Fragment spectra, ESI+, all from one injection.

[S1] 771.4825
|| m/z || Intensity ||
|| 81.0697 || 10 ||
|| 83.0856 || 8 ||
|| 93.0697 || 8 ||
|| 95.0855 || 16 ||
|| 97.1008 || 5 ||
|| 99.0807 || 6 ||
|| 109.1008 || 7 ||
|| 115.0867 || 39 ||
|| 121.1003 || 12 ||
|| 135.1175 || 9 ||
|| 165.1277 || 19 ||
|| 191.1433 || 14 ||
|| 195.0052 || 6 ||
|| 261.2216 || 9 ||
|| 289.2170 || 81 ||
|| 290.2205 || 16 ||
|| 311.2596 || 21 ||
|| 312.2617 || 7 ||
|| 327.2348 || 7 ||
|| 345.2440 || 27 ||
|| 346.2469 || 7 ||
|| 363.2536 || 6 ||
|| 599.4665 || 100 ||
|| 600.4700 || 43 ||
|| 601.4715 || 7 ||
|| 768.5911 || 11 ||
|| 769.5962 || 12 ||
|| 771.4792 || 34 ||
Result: Fragments with one fitting formula: 165.1277 C11H17O+, 135.1175 C10H15+, 121.1003 C9H13+, 115.0867 C5H11N2O+, 109.1008 C8H13+, 99.0807 C6H11O+, 97.1008 C7H13+, 95.0855 C7H11+, 93.0697 C7H9+, 83.0856 C6H11+, 81.0697 C6H9+. Eluted at 16.9 min.

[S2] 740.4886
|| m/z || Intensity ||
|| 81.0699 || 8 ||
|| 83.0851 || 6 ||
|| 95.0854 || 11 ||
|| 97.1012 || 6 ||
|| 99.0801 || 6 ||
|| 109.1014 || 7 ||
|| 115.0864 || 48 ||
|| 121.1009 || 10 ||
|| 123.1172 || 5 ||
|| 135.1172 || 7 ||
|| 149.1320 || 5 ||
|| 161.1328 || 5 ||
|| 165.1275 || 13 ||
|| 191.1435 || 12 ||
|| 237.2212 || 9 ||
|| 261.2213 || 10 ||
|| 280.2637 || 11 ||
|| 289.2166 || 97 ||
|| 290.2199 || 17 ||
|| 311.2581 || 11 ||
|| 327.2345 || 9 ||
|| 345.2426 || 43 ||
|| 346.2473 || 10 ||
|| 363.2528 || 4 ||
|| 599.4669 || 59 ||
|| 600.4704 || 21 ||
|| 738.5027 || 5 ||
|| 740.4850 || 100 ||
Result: Best ion formula, uncertain: C40H71NO9P+. Eluted at 16.8 min.
Peak assignments: 81.0699 = C6H9+; 83.0851 = C6H11+; 95.0854 = C7H11+; 97.1012 = C7H13+; 99.0801 = C6H11O+; 109.1014 = C8H13+; 121.1009 = C9H13+; 123.1172 = C9H15+; 135.1172 = C10H15+; 149.1320 = C11H17+; 161.1328 = C12H17+; 165.1275 = C11H17O+; 191.1435 = C13H19O+; 237.2212 = C16H29O+; 261.2213 = C18H29O+; 280.2637 = C18H34NO+; 289.2166 = C19H29O2+; 311.2581 = C19H35O3+; 345.2426 = C22H33O3+; 363.2528 = C22H35O4+; 599.4669 = C38H63O5+; 740.4850 = C40H71NO9P+ (precursor)

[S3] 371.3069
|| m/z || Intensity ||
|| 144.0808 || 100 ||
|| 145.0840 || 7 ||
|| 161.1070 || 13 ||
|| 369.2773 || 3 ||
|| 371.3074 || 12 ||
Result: [M+H]+ of C24H38N2O; probably tryptamine-C14:0, CCCCCCCCCCCCCC(=O)NCCc1c[nH]c2ccccc12 or a near isomer. Likely class: Indoles and derivatives. Eluted at 16.1 min.
Possible structures for C24H38N2O [M+H]+ (probability): tryptamine-C14:0, CCCCCCCCCCCCCC(=O)NCCc1c[nH]c2ccccc12 (0.47); other (0.53)
Peak assignments: 144.0808 = C10H10N+; 161.1070 = C10H13N2+; 371.3074 = C24H39N2O+ (precursor)

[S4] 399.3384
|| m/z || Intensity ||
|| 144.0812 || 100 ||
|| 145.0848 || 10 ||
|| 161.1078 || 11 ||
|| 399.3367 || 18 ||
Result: [M+H]+ of C26H42N2O; a weak lead is N-Palmitoyltryptamine, CCCCCCCCCCCCCCCC(=O)NCCc1c[nH]c2ccccc12 or something close to it. Likely class: Indoles and derivatives. Eluted at 17.5 min.
Possible structures for C26H42N2O [M+H]+ (probability): N-Palmitoyltryptamine, CCCCCCCCCCCCCCCC(=O)NCCc1c[nH]c2ccccc12 (0.53); other (0.47)
Peak assignments: 144.0812 = C10H10N+; 161.1078 = C10H13N2+; 399.3367 = C26H43N2O+ (precursor)

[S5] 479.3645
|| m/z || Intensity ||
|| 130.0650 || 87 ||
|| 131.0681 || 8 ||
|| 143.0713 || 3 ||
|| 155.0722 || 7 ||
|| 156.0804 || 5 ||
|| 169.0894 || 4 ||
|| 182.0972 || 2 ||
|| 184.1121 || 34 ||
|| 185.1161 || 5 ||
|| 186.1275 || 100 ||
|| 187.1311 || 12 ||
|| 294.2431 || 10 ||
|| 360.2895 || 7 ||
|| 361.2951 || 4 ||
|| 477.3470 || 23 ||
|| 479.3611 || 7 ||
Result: Ranked ion formulas (unconfirmed): C31H47N2O2+, score 0.77. If right, neutral C31H46N2O2, [M+H]+. Under C31H47N2O2+: peaks explained: 360.2895 C23H38NO2+, 294.2431 C18H32NO2+, 186.1275 C13H16N+, 184.1121 C13H14N+, 156.0804 C11H10N+, 130.0650 C9H8N+. Eluted at 17.2 min.

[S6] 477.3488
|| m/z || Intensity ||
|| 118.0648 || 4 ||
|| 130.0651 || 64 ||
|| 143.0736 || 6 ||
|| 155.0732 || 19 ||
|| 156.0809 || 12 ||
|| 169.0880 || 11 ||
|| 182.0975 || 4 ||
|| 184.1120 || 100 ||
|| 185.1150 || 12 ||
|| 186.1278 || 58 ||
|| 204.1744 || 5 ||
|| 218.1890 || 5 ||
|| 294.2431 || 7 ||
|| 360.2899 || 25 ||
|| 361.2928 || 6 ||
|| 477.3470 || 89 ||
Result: Best ion formula, uncertain: C31H45N2O2+. Eluted at 17.2 min.
Peak assignments: 130.0651 = C9H8N+; 155.0732 = C11H9N+•; 156.0809 = C11H10N+; 169.0880 = C12H11N+•; 184.1120 = C13H14N+; 186.1278 = C13H16N+; 204.1744 = C14H22N+; 218.1890 = C15H24N+; 294.2431 = C18H32NO2+; 360.2899 = C23H38NO2+; 477.3470 = C31H45N2O2+ (precursor)

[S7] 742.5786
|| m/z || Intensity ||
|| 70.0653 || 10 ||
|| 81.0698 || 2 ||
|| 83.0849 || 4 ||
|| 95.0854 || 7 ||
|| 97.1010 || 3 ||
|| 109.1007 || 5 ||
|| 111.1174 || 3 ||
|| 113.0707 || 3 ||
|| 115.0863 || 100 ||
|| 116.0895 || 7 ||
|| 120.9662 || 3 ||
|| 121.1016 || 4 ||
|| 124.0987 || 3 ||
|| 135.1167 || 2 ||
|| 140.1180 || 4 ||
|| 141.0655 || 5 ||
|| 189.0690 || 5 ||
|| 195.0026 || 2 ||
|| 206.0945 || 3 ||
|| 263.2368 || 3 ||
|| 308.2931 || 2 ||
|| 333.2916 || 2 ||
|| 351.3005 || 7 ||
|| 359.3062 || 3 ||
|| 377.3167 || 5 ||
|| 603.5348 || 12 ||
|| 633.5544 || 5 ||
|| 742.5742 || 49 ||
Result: Fragments with one fitting formula: 141.0655 C6H9N2O2+, 115.0863 C5H11N2O+, 109.1007 C8H13+, 95.0854 C7H11+, 70.0653 C4H8N+. Eluted at 17.8 min.

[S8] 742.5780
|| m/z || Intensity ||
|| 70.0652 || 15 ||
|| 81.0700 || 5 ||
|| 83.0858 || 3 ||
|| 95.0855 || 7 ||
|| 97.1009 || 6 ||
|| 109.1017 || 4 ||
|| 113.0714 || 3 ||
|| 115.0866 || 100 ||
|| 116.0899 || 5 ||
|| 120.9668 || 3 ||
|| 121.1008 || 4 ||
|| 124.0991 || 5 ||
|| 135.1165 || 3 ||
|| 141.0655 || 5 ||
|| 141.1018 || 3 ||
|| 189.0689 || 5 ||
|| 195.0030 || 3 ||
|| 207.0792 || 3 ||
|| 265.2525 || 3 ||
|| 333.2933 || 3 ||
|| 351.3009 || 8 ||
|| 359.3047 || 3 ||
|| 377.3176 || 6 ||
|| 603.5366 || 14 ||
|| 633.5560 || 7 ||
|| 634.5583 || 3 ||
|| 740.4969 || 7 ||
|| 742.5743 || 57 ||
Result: Fragments with one fitting formula: 115.0866 C5H11N2O+, 97.1009 C7H13+, 95.0855 C7H11+, 81.0700 C6H9+, 70.0652 C4H8N+. Eluted at 17.3 min.

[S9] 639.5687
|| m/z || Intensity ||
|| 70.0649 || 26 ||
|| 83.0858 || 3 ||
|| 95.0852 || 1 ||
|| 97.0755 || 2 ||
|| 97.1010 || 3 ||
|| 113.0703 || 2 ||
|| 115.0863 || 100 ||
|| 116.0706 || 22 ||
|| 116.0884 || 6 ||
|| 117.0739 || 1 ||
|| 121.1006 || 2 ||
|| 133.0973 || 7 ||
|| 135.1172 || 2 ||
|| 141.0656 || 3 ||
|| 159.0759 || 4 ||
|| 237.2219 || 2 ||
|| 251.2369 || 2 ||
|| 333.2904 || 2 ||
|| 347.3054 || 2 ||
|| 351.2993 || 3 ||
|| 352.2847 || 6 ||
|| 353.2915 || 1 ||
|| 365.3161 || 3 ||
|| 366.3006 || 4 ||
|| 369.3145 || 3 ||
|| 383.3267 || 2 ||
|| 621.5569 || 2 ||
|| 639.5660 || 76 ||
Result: Ion C38H75N2O5+, likely [M+H]+ of C38H74N2O5; structure open. Likely class: Carboxylic acids and derivatives. Eluted at 17.9 min.
Possible structures for C38H74N2O5 [M+H]+ (probability): CCCCCCCCCCCCCCCCC(=O)OC(CCCCCCCCCCCCC)CC(=O)NC(CCCN)C(=O)O (in silico) (0.08); CCCCCCCCCCCCCCCCC(=O)OC(CCCCCCCC)CCCCCCC(=O)NC(CCCN)C(=O)O (0.03); CC(C)CCCCCCCCCCCCCC(=O)OC(CCCCCCCCCCC(C)C)CC(=O)NC(CCCN)C(=O)O (in silico) (0.03); other (0.86)
Peak assignments: 70.0649 = C4H8N+; 115.0863 = C5H11N2O+; 116.0706 = C5H10NO2+; 133.0973 = C5H13N2O2+; 352.2847 = C21H38NO3+; 639.5660 = C38H75N2O5+ (precursor)

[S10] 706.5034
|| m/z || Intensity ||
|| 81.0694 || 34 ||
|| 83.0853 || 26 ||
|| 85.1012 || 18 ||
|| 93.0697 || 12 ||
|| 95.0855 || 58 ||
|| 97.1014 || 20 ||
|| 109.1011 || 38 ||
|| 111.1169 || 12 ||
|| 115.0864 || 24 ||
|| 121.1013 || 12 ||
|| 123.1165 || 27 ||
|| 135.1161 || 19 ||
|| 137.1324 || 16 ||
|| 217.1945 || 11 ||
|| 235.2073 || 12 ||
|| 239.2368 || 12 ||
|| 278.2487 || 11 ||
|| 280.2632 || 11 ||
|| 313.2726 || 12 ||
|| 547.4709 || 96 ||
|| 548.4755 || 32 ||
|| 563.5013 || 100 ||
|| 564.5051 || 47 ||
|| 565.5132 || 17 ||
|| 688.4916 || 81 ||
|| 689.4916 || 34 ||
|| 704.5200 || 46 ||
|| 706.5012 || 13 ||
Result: Neutral losses: H2O to 688.4916. Fragments with one fitting formula: 137.1324 C10H17+, 135.1161 C10H15+, 123.1165 C9H15+, 121.1013 C9H13+, 115.0864 C5H11N2O+, 111.1169 C8H15+, 109.1011 C8H13+, 97.1014 C7H13+, 95.0855 C7H11+, 93.0697 C7H9+, 85.1012 C6H13+, 83.0853 C6H11+, 81.0694 C6H9+. Eluted at 17.9 min.

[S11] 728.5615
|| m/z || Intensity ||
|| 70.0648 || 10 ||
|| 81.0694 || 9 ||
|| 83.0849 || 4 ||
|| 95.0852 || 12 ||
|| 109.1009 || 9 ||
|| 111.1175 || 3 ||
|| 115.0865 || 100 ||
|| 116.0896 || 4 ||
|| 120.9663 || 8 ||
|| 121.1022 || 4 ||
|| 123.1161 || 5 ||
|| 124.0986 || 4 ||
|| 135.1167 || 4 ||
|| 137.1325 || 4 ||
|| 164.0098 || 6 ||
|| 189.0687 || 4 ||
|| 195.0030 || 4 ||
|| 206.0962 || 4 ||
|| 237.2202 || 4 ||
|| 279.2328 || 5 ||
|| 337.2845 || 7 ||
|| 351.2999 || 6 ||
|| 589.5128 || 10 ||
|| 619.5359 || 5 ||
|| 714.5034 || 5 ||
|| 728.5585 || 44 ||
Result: Fragments with one fitting formula: 115.0865 C5H11N2O+, 109.1009 C8H13+, 95.0852 C7H11+, 81.0694 C6H9+, 70.0648 C4H8N+. Eluted at 17.9 min.

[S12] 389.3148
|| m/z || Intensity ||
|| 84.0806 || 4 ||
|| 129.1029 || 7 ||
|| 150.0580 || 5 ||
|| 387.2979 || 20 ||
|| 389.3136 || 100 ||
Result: Composition C22H42N2NaO2+; not identified further. Another ion of the same compound would help confirm this. Eluted at 16.0 min.

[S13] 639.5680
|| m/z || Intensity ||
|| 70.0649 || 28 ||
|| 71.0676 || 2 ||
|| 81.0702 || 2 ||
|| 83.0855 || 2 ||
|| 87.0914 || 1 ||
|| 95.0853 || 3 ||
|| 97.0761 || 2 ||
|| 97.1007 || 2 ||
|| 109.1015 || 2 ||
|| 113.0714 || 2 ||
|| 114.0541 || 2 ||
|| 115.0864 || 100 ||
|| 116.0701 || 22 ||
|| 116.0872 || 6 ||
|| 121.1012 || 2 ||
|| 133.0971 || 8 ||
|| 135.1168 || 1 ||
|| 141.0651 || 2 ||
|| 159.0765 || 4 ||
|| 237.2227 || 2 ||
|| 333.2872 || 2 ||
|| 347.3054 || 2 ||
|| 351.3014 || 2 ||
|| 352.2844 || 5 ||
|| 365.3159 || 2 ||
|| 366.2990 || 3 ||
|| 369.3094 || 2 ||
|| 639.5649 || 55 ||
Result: Ion C38H75N2O5+, likely [M+H]+ of C38H74N2O5; structure open. Eluted at 18.4 min.
Possible structures for C38H74N2O5 [M+H]+ (probability): CCCCCCCCCCCCCCCCC(=O)OC(CCCCCCCCCCCCC)CC(=O)NC(CCCN)C(=O)O (in silico) (0.08); CCCCCCCCCCCCCCCCC(=O)OC(CCCCCCCC)CCCCCCC(=O)NC(CCCN)C(=O)O (0.03); CC(C)CCCCCCCCCCCCCC(=O)OC(CCCCCCCCCCC(C)C)CC(=O)NC(CCCN)C(=O)O (in silico) (0.03); other (0.86)
Peak assignments: 70.0649 = C4H8N+; 115.0864 = C5H11N2O+; 116.0701 = C5H10NO2+; 133.0971 = C5H13N2O2+; 159.0765 = C6H11N2O3+; 352.2844 = C21H38NO3+; 639.5649 = C38H75N2O5+ (precursor)

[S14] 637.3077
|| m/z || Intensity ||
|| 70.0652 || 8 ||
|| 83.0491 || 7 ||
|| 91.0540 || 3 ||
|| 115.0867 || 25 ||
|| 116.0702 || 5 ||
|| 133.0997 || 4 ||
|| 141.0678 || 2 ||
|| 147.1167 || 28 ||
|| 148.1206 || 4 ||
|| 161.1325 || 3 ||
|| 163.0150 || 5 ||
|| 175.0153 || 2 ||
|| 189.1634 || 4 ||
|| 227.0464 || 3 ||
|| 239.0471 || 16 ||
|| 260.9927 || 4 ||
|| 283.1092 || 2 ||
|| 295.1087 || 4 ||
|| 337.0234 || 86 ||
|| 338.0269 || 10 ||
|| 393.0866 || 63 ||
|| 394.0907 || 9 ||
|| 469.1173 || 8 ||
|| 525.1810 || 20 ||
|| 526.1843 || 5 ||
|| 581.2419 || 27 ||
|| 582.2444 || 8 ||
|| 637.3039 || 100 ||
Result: Best ion formula, uncertain: C33H51O8P2+. Eluted at 16.7 min.
Possible structures for C33H50O8P2 [M+H]+ (probability): CC(C)(C)c1ccc(OP2(=O)OCC3(CO2)COP(=O)(Oc2ccc(C(C)(C)C)cc2C(C)(C)C)OC3)c(C(C)(C)C)c1 (0.27); other (0.73)
Peak assignments: 83.0491 = C5H7O+; 147.1167 = C11H15+; 163.0150 = C5H8O4P+; 189.1634 = C14H21+; 239.0471 = C11H12O4P+; 260.9927 = C5H11O8P2+; 295.1087 = C15H20O4P+; 337.0234 = C11H15O8P2+; 393.0866 = C15H23O8P2+; 469.1173 = C21H27O8P2+; 525.1810 = C25H35O8P2+; 581.2419 = C29H43O8P2+; 637.3039 = C33H51O8P2+ (precursor)

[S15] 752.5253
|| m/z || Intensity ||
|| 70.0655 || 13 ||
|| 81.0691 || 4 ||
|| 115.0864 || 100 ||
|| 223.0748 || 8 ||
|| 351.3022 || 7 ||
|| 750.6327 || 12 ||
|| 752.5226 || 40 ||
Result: Fragments with one fitting formula: 115.0864 C5H11N2O+, 70.0655 C4H8N+. Eluted at 18.2 min.

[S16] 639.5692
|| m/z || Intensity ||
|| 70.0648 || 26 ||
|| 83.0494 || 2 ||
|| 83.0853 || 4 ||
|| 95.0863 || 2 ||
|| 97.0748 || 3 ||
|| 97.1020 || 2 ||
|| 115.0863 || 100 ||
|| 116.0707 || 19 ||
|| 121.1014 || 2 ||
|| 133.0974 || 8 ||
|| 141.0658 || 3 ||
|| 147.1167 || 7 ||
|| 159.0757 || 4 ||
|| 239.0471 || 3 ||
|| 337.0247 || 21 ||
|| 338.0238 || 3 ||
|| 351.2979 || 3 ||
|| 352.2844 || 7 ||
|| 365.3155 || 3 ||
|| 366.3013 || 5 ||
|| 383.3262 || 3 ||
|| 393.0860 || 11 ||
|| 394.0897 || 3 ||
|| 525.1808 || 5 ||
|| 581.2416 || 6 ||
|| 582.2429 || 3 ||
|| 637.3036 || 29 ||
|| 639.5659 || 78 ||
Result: [M+H]+ of C38H74N2O5; a weak lead is 5-amino-2-(9-dodecanoyloxyhenicosanoylamino)pentanoic acid, CCCCCCCCCCCCC(CCCCCCCC(=O)NC(CCCN)C(=O)O)OC(=O)CCCCCCCCCCC or something close to it. Likely class: Carboxylic acids and derivatives. Eluted at 16.8 min.
Possible structures for C38H74N2O5 [M+H]+ (probability): CCCCCCCCCCCCCCCC(=O)OC(CCCCCCCCCCCCCC)CC(=O)NC(CCCN)C(=O)O (0.04); 5-amino-2-(9-undecanoyloxydocosanoylamino)pentanoic acid, CCCCCCCCCCCCCC(CCCCCCCC(=O)NC(CCCN)C(=O)O)OC(=O)CCCCCCCCCC (0.04); 5-amino-2-(9-dodecanoyloxyhenicosanoylamino)pentanoic acid, CCCCCCCCCCCCC(CCCCCCCC(=O)NC(CCCN)C(=O)O)OC(=O)CCCCCCCCCCC (0.03); other (0.89)
Peak assignments: 70.0648 = C4H8N+; 83.0853 = C6H11+; 115.0863 = C5H11N2O+; 116.0707 = C5H10NO2+; 133.0974 = C5H13N2O2+; 147.1167 = C11H15+; 352.2844 = C21H38NO3+; 366.3013 = C22H40NO3+; 639.5659 = C38H75N2O5+ (precursor)

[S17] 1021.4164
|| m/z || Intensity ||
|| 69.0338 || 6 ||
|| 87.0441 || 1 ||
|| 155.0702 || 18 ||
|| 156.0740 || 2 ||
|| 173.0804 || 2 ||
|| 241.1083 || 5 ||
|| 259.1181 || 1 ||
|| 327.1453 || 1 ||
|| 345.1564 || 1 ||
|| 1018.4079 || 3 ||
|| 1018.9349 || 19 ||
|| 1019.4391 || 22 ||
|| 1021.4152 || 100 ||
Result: Fragments with one fitting formula: 155.0702 C8H11O3+, 69.0338 C4H5O+. Eluted at 16.2 min.

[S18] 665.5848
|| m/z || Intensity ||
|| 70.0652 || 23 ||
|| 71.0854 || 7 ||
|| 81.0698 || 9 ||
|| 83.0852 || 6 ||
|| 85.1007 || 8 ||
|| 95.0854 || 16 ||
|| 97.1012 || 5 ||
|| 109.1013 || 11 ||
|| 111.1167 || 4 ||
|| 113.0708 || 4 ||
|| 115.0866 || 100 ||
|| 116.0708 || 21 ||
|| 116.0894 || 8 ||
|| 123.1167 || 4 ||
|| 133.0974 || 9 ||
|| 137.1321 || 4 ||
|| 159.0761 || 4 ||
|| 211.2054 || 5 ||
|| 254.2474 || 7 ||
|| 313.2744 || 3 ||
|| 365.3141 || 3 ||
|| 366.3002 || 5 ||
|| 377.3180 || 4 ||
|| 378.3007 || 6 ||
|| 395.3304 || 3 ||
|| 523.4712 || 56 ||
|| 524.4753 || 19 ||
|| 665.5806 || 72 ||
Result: Ion C40H77N2O5+, likely [M+H]+ of C40H76N2O5; structure open. Likely class: Carboxylic acids and derivatives. Eluted at 17.3 min.
Possible structures for C40H76N2O5 [M+H]+ (probability): CCCCCCCCC=CC(CCCCCCC(=O)NC(CCCN)C(=O)O)OC(=O)CCCCCCCCCCCCCCCC (0.16); CCCCCCCCCCCCCC(CC(=O)NC(CCCN)C(=O)O)OC(=O)CCCCCCCCCC1CC1CCCCCC (0.09); CCCCCCCCC=CCCCC(CCCCCCCC(=O)NC(CCCN)C(=O)O)OC(=O)CCCCCCCCCCCC (0.03); other (0.72)
Peak assignments: 70.0652 = C4H8N+; 71.0854 = C5H11+; 81.0698 = C6H9+; 83.0852 = C6H11+; 85.1007 = C6H13+; 95.0854 = C7H11+; 97.1012 = C7H13+; 109.1013 = C8H13+; 115.0866 = C5H11N2O+; 116.0708 = C5H10NO2+; 133.0974 = C5H13N2O2+; 159.0761 = C6H11N2O3+; 211.2054 = C14H27O+; 254.2474 = C16H32NO+; 366.3002 = C22H40NO3+; 378.3007 = C23H40NO3+; 523.4712 = C33H63O4+; 665.5806 = C40H77N2O5+ (precursor)

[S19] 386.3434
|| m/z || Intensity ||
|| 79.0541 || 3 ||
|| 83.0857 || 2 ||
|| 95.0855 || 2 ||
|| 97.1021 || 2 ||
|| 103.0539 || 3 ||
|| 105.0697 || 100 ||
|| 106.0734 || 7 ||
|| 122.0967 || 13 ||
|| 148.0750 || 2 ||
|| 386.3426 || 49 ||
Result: Tentatively the lipid FA 18:1 amide of phenethylamine (C26H43NO, [M+H]+). Eluted at 18.3 min.
Peak assignments: 105.0697 = C8H9+; 122.0967 = C8H12N+; 386.3426 = C26H44NO+ (precursor)

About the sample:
Sample origin: Vibrio coralliilyticus
Instrument: impact II
Study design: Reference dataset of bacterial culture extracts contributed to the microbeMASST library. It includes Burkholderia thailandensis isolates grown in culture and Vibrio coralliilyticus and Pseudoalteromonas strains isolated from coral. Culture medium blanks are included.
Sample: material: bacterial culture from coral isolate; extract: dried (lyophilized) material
